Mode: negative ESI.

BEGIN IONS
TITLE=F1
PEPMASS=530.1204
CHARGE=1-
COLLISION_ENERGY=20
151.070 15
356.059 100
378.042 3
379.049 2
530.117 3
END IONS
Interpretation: Formula candidates: C27H20N3O9-, score 0.43. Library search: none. Observed at 9.2 min.

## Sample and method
Source: Homo sapiens
Acquired on: Thermo Orbitrap Fusion Lumos Tribrid
Preparation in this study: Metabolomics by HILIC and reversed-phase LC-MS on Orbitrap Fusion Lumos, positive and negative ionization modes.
Sample: treatment: rapamycin (mTOR inhibitor); method: reversed-phase negative mode; material: CAR-T cells; health: leukemia, short-term responder to CD19 CAR T therapy
Title: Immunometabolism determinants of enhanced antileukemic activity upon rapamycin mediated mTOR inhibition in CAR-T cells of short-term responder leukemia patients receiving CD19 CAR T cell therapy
